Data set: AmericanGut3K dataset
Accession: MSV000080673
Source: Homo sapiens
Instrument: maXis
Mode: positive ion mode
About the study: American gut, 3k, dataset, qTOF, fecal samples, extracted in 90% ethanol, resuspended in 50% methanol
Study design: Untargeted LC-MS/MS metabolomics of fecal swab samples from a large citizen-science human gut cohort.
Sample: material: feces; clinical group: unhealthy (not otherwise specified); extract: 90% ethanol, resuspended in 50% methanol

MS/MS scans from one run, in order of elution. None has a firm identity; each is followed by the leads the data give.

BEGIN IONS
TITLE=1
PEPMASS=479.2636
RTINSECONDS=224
80.0533 5
87.0461 6
89.0584 38
99.0424 4
102.0666 9
124.0788 9
133.0839 29
155.0981 8
157.1014 4 C12H13+
168.1035 7
171.1122 4
177.1121 26 C8H17O4+
183.1141 5
187.1106 9 C13H15O+
187.1476 4 C14H19+
197.1294 5
199.1269 6
199.1466 4 C15H19+
225.1248 7
235.1538 4
247.1680 20 C16H23O2+
265.1767 7
281.1543 5
347.1861 6 C20H27O5+ loss of C6H12O3
401.2292 6 C24H33O5+ loss of C2H6O3
403.2116 4 C23H31O6+ loss of C3H8O2
407.2230 11 C26H31O4+ loss of H8O4
419.2447 4
425.2309 21 C26H33O5+ loss of 3 H2O
426.2309 9
433.2566 5 C25H37O6+ loss of CH2O2
443.2377 10
461.2519 100 C26H37O7+ loss of H2O
462.2533 26
463.2592 6
479.2640 69 precursor
END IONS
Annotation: Tentative composition C26H39O8+. A better scan would help confirm this.

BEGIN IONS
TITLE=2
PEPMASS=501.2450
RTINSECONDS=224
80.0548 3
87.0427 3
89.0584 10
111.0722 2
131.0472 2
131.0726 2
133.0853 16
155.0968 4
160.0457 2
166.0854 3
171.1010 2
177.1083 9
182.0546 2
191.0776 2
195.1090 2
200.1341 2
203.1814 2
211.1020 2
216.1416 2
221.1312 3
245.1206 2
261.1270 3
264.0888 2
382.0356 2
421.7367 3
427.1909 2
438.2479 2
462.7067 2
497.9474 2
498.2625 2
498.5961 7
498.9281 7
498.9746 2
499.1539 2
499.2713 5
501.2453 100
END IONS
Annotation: Tentative composition C26H38NaO8+. Another ion of the same compound would help confirm this.

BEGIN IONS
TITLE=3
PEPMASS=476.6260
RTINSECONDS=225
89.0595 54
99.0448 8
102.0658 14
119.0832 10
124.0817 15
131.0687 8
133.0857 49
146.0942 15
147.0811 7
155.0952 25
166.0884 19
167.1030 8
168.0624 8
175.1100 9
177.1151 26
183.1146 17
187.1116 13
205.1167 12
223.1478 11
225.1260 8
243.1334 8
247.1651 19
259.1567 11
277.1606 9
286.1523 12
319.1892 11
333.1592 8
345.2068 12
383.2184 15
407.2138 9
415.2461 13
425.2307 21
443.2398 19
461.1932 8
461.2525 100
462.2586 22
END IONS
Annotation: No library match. No formula scored well. Fragments with one fitting formula: 99.0448 C5H7O2+, 89.0595 C4H9O2+.

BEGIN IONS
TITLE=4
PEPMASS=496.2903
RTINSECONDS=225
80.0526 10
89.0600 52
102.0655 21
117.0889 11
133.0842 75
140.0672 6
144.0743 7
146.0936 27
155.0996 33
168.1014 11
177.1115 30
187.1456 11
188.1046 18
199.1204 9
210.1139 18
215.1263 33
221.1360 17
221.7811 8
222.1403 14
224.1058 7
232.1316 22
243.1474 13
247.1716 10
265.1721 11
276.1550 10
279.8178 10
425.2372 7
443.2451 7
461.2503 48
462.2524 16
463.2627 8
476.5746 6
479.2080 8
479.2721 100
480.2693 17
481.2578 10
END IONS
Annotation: Tentative composition C26H42NO8+. Another ion of the same compound would help confirm this.

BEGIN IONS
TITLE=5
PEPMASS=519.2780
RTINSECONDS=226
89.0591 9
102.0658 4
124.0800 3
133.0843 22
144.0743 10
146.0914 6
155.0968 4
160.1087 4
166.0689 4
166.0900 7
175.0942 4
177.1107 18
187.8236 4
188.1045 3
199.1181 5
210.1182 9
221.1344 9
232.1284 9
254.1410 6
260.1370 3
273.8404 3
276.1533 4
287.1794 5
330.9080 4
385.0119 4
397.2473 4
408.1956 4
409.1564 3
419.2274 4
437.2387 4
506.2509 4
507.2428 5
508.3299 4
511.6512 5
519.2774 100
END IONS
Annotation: Tentative composition C25H43O11+. A better scan would help confirm this.

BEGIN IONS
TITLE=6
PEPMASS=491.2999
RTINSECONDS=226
80.0523 11
87.0425 17
89.0594 100
90.0605 6
102.0669 7
124.0817 32
131.0670 6
133.0846 77
135.0996 6
140.0631 5
144.0786 10
146.0927 5
149.0244 6
151.0478 5
155.0970 21
164.1043 6
167.0897 7
168.1114 6
173.0809 7 C8H13O4+
177.1080 11
178.1154 7
191.7845 7
199.1261 33
221.1340 7
261.1228 6
266.1648 5
276.1586 5
283.9805 6
327.1690 5
341.2333 5 C19H33O5+ loss of C9H10O2
415.1861 5
425.2072 5
436.1225 6
477.5705 7
479.2645 6
489.2242 19
END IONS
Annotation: Tentative composition C28H43O7+. A better scan would help confirm this.

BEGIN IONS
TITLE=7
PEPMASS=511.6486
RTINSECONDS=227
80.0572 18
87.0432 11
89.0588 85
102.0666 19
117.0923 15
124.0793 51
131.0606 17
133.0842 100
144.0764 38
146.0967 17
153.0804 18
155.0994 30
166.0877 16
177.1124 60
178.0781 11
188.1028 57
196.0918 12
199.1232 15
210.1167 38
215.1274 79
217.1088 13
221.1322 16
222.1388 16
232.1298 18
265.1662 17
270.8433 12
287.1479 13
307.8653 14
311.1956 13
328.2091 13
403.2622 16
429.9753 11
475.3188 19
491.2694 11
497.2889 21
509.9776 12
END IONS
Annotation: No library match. No formula scored well. Fragments with one fitting formula: 146.0967 C10H12N+, 89.0588 C4H9O2+, 87.0432 C4H7O2+.

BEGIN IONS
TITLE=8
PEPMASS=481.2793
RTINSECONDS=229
99.0431 5 C5H7O2+
131.0859 6 C10H11+
159.1156 7 C12H15+
173.1316 7 C13H17+
183.1111 7
211.1161 6 C8H19O6+
213.1283 5
219.1343 5
227.1091 4
237.1625 5 C18H21+
265.1603 4
271.1647 4
283.1674 4
287.1606 4
293.1535 4
311.1620 5
364.2343 4
367.1854 4
367.2162 5
381.2398 4 C25H33O3+ loss of CH8O5
385.1907 6
385.2355 13 C24H33O4+ loss of C2H8O4
386.2443 5
400.2537 4
403.2476 4
409.2281 7
421.2581 11 C24H37O6+ loss of C2H4O2
427.2458 13 C26H35O5+ loss of 3 H2O
428.2458 5
435.2628 9
445.2517 15
461.2558 5
463.2666 100 C26H39O7+ loss of H2O
464.2684 30
465.2690 6
481.2787 82 precursor
END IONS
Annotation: Ion C26H41O8+, likely [M+H]+ of C26H40O8; structure open. A better scan would help confirm this.
